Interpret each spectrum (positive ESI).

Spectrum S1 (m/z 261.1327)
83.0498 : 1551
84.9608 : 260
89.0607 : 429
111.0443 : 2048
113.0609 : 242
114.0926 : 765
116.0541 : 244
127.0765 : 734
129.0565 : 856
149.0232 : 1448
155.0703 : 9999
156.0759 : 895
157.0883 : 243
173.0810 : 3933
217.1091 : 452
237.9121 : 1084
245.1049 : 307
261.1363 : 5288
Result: Likely magnesium adduct ion: MgC12H19N3O2+. Eluted at 2.1 min.

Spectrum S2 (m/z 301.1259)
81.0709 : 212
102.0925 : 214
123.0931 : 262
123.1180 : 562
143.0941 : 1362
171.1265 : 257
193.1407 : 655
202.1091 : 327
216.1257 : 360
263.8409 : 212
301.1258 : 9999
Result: Ion formula C12H22NaO7+; adduct and structure open. Another ion of the same compound would help confirm this. Eluted at 2.1 min.

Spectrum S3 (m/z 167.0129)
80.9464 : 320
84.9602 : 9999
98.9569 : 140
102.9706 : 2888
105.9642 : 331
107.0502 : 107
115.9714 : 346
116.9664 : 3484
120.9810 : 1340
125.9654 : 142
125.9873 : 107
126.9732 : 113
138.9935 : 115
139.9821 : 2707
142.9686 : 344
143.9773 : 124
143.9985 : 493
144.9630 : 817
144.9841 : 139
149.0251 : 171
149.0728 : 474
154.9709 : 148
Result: Likely inorganic or metal-containing ion. Eluted at 2.1 min.

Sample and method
Source: Homo sapiens
Acquired on: Q Exactive
Study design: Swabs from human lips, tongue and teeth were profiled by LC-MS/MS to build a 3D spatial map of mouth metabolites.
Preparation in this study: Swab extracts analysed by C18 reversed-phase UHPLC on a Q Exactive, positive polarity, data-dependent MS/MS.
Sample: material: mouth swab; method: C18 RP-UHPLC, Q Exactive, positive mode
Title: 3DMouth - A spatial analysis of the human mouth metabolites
Keywords: Human, Swab, Mouth, Teeth
MassIVE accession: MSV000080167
